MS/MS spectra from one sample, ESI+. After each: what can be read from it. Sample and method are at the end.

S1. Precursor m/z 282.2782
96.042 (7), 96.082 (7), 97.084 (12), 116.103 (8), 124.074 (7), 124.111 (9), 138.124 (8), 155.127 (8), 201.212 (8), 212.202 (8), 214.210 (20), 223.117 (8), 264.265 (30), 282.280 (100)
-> Best ion formula, uncertain: C18H36NO+. RT = 8.1 min

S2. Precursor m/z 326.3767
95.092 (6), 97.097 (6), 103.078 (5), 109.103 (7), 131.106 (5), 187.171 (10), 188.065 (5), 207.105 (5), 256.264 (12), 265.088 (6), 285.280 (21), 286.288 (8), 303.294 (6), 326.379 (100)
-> Best ion formula, uncertain: C22H48N+. A better scan would help confirm this. RT = 8.2 min

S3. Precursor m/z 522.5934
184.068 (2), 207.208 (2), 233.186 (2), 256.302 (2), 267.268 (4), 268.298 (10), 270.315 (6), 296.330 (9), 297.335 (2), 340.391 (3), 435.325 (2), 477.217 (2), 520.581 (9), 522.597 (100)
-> Composition C36H76N+; not identified further. A better scan would help confirm this. RT = 8.2 min

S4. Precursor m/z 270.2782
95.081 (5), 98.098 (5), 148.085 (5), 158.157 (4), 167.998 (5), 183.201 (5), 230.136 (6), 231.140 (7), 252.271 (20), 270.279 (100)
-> Best ion formula, uncertain: C17H36NO+. RT = 8.3 min

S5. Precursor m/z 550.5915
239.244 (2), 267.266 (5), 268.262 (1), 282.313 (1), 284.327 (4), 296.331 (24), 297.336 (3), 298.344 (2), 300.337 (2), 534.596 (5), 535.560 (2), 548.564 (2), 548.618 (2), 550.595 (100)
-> Best ion formula, uncertain: C37H76NO+. RT = 8.3 min.
Peak formulas, by exact mass: 550.595: precursor; 296.331: C20H42N+

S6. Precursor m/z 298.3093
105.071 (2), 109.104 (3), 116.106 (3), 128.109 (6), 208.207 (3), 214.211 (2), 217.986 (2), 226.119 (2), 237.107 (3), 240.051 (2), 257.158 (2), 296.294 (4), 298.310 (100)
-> Best ion formula, uncertain: C19H40NO+. RT = 8.3 min

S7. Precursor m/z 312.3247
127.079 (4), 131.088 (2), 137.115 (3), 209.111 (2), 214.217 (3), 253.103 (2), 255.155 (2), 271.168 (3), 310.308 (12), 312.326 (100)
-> Best ion formula, uncertain: C20H42NO+. A better scan would help confirm this. RT = 8.3 min

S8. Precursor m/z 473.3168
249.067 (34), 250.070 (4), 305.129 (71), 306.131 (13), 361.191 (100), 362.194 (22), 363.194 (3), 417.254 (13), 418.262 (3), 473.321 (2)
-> Tentative formulas, best first: C31H41N2O2+ 0.22. RT = 8.5 min

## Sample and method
Mass spectrometer: maXis
Run type: blank
Method: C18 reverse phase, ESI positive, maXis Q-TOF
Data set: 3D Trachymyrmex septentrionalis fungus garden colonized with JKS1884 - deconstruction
